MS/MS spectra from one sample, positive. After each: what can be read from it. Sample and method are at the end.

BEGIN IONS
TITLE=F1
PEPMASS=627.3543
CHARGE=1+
86.0965 11 C5H12N+
120.0810 9 C8H10N+
127.0866 13 C6H11N2O+
136.0757 7 C8H10NO+
155.0816 38 C7H11N2O2+
183.1494 15 C10H19N2O+
217.1338 21 C13H17N2O+
229.1549 100 C11H21N2O3+
245.1280 10 C14H17N2O2+
252.1336 6 C12H18N3O3+
263.1396 17 C14H19N2O3+
286.1760 24 C13H24N3O4+
337.2224 7
383.2291 72 C18H31N4O5+
530.2979 5 C27H40N5O6+ (loss of C5H7NO)
627.3544 36 C32H47N6O7+ precursor
END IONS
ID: [M+H]+ of C32H46N6O7; probably Isoleucine, L-prolyl-phenylalanyl-prolylglycyl-prolyl-, CCC(C)C(NC(=O)C1CCCN1C(=O)CNC(=O)C1CCCN1C(=O)C(Cc1ccccc1)NC(=O)C1CCCN1)C(=O)O or a near isomer. Class: Polypeptides. RT = 170 s.
Structure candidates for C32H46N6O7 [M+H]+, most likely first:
  Isoleucine, L-prolyl-phenylalanyl-prolylglycyl-prolyl-, CCC(C)C(NC(=O)C1CCCN1C(=O)CNC(=O)C1CCCN1C(=O)C(Cc1ccccc1)NC(=O)C1CCCN1)C(=O)O (71%)
  CC(C)CC(NC(=O)C1CCCN1C(=O)CNC(=O)C1CCCN1C(=O)C(Cc1ccccc1)NC(=O)C1CCCN1)C(=O)O (in silico) (3%)
  something else (26%)

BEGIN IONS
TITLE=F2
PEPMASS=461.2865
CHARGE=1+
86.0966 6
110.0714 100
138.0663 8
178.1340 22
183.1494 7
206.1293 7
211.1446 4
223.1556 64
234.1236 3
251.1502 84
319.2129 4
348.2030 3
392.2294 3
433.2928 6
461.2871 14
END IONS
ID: By mass alone: 138.0663 C6H8N3O+, 110.0714 C5H8N3+, 86.0966 C5H12N+. Often a marker: 110.0714 (histidine immonium); isomers are possible. Candidate ion formulas, none certain: C23H37N6O4+, score 0.16. RT = 170 s

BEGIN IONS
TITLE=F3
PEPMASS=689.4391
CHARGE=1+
86.0965 8 C5H12N+
110.0714 40 C5H8N3+
138.0661 6 C6H8N3O+
178.1339 11 C10H16N3+
183.1494 13 C10H19N2O+
211.1446 8 C11H19N2O2+
223.1555 40 C11H19N4O+
229.1549 100 C11H21N2O3+
251.1503 50
439.2911 15
461.2871 13 C23H37N6O4+
689.4392 22 C34H57N8O7+ precursor
END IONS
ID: Tentatively CC(C)CC(NC(=O)C1CCCN1C(=O)C(CC(C)C)NC(=O)C1CCCN1C(=O)C(CC(C)C)NC(=O)C(N)Cc1cnc[nH]1)C(=O)O or a related isomer (C34H56N8O7, [M+H]+). RT = 171 s.
Structure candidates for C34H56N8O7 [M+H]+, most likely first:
  CC(C)CC(NC(=O)C1CCCN1C(=O)C(CC(C)C)NC(=O)C1CCCN1C(=O)C(CC(C)C)NC(=O)C(N)Cc1cnc[nH]1)C(=O)O (31%)
  CC(C)CC(N)C(=O)NC(Cc1cnc[nH]1)C(=O)NC(CC(C)C)C(=O)N1CCCC1C(=O)NC(CC(C)C)C(=O)N1CCCC1C(=O)O (4%)
  something else (65%)

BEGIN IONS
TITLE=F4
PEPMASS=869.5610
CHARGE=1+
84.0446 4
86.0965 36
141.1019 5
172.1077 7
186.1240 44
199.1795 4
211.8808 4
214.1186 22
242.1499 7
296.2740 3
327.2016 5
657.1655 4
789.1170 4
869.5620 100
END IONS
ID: By mass alone: 172.1077 C7H14N3O2+, 86.0965 C5H12N+, 84.0446 C4H6NO+. Often a marker: 86.0965 (leucine or isoleucine immonium); isomers are possible. RT = 181 s

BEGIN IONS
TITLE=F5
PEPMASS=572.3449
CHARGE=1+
98.0601 19 C5H8NO+
120.0808 27 C8H10N+
126.0550 19 C6H8NO2+
167.1175 3
169.1337 71 C9H17N2O+
195.1128 7 C10H15N2O2+
197.1285 58 C10H17N2O2+
217.1338 42 C13H17N2O+
245.1285 30 C14H17N2O2+
263.1385 6 C14H19N2O3+
279.1700 19 C15H23N2O3+
294.1801 5 C15H24N3O3+
342.1817 6 C19H24N3O3+
360.1922 10 C19H26N3O4+
376.2236 37 C20H30N3O4+
413.2547 3
441.2515 7
473.2762 100 C25H37N4O5+ (loss of C5H9NO)
572.3463 25 C30H46N5O6+ precursor
END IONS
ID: Tentatively CC(C)CC(NC(=O)C(Cc1ccccc1)NC(=O)C1CCCN1C(=O)C1CCCN1C(=O)C(N)C(C)C)C(=O)O or a related isomer (C30H45N5O6, [M+H]+). Class: Polypeptides. RT = 181 s.
Structure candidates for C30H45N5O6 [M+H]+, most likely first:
  CC(C)CC(NC(=O)C(Cc1ccccc1)NC(=O)C1CCCN1C(=O)C1CCCN1C(=O)C(N)C(C)C)C(=O)O (57%)
  CCC(C)C(NC(=O)C(Cc1ccccc1)NC(=O)C1CCCN1C(=O)C1CCCN1C(=O)C(N)C(C)C)C(=O)O (in silico) (5%)
  something else (38%)

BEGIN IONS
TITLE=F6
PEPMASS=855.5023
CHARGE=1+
79.9628 3
86.0967 6 C5H12N+
169.1335 17 C9H17N2O+
171.1132 5 C8H15N2O2+
191.8891 4
195.1128 5 C10H15N2O2+
197.1286 22 C10H17N2O2+
199.1077 18 C9H15N2O3+
223.1811 5 C13H23N2O+
253.1566 4
263.1389 66 C14H19N2O3+
296.1955 8
298.1759 31 C14H24N3O4+
360.1925 100
397.2452 22
478.3017 5
496.3129 21
855.5051 5 C43H67N8O10+ precursor
END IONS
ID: Tentatively CC(C)C(NC(=O)C(NC(=O)C1CCCN1C(=O)C(N)C(C)O)C(C)C)C(=O)NC(C(=O)N1CCCC1C(=O)N1CCCC1C(=O)NC(Cc1ccccc1)C(=O)O)C(C)C or a related isomer (C43H66N8O10, [M+H]+). RT = 182 s.
Structure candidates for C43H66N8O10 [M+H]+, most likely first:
  CC(C)C(NC(=O)C(NC(=O)C1CCCN1C(=O)C(N)C(C)O)C(C)C)C(=O)NC(C(=O)N1CCCC1C(=O)N1CCCC1C(=O)NC(Cc1ccccc1)C(=O)O)C(C)C (62%)
  something else (38%)

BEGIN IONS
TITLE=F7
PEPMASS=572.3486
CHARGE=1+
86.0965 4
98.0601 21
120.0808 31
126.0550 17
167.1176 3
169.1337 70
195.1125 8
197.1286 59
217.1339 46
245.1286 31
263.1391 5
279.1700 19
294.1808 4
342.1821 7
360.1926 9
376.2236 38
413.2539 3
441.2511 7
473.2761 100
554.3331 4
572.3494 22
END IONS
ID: By mass alone: 169.1337 C9H17N2O+, 126.0550 C6H8NO2+, 120.0808 C8H10N+, 98.0601 C5H8NO+. Often a marker: 120.0808 (phenylalanine immonium); isomers are possible. RT = 185 s

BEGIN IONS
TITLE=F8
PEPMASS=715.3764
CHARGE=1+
86.0964 15 C5H12N+
120.0805 3 C8H10N+
159.0910 4 C10H11N2+
176.0656 4
229.1165 2
256.1052 3 C9H14N5O4+
327.2037 3
401.2544 3
429.2599 2
454.2399 4 C19H32N7O6+
534.3062 31
541.6637 2
624.7144 3
715.3764 100 C34H51N8O9+ precursor
END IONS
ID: Likely formula C34H50N8O9 ([M+H]+, ion C34H51N8O9+). This scan alone may not settle the call. RT = 189 s

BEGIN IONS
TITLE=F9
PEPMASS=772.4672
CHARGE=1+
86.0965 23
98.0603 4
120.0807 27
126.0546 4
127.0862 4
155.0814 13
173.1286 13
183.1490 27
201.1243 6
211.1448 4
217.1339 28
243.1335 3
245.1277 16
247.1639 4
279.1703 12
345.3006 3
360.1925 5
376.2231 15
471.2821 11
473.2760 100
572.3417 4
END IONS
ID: By mass alone: 173.1286 C8H17N2O2+, 120.0807 C8H10N+, 86.0965 C5H12N+. Often a marker: 120.0807 (phenylalanine immonium), 86.0965 (leucine or isoleucine immonium); isomers are possible. RT = 193 s

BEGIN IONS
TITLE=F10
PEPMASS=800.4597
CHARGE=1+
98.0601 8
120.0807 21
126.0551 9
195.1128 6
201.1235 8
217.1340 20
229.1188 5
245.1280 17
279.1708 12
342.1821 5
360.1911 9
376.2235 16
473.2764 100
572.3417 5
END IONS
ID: By mass alone: 126.0551 C6H8NO2+, 120.0807 C8H10N+, 98.0601 C5H8NO+. Often a marker: 120.0807 (phenylalanine immonium); isomers are possible. RT = 193 s

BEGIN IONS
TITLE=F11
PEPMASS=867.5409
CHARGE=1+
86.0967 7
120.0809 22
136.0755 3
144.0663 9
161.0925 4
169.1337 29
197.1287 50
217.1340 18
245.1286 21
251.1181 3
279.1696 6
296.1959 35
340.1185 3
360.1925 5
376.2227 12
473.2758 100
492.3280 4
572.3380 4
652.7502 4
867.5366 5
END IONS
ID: By mass alone: 169.1337 C9H17N2O+, 144.0663 C6H10NO3+, 120.0809 C8H10N+, 86.0967 C5H12N+. Often a marker: 120.0809 (phenylalanine immonium); isomers are possible. RT = 207 s

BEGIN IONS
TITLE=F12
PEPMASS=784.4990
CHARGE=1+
86.0966 6 C5H12N+
98.0602 7 C5H8NO+
120.0809 24 C8H10N+
126.0547 9 C6H8NO2+
185.1649 11 C10H21N2O+
195.1126 6 C10H15N2O2+
213.1596 10 C11H21N2O2+
217.1340 27 C13H17N2O+
245.1284 19 C14H17N2O2+
279.1694 14
342.1823 7 C19H24N3O3+
360.1927 7
376.2234 16
473.2761 100 C25H37N4O5+
572.3458 5 C30H46N5O6+
586.3604 10 C31H48N5O6+
END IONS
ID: Likely formula C41H65N7O8 ([M+H]+, ion C41H66N7O8+). RT = 207 s

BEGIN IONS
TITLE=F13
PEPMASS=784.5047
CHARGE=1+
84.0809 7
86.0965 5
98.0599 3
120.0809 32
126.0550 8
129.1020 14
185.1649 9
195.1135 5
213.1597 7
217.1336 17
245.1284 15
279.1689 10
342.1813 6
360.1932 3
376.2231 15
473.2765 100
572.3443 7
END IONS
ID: By mass alone: 126.0550 C6H8NO2+, 120.0809 C8H10N+, 86.0965 C5H12N+, 84.0809 C5H10N+. Often a marker: 120.0809 (phenylalanine immonium); isomers are possible. RT = 210 s

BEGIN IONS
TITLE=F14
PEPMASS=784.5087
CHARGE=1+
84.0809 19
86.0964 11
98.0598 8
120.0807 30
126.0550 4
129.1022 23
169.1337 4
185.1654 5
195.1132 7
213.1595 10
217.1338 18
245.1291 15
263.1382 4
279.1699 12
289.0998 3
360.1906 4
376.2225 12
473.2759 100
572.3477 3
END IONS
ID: By mass alone: 129.1022 C6H13N2O+, 120.0807 C8H10N+, 86.0964 C5H12N+, 84.0809 C5H10N+. Often a marker: 120.0807 (phenylalanine immonium), 84.0809 (lysine or pipecolate immonium); isomers are possible. RT = 210 s

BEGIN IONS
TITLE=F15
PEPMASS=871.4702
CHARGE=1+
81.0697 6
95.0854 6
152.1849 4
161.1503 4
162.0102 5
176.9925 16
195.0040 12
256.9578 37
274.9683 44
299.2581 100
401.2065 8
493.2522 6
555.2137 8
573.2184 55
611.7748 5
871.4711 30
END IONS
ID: By mass alone: 95.0854 C7H11+, 81.0697 C6H9+. RT = 251 s

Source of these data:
Sample origin: Bacillus subtilis
Mass spectrometer: Q-Exactive
Dataset: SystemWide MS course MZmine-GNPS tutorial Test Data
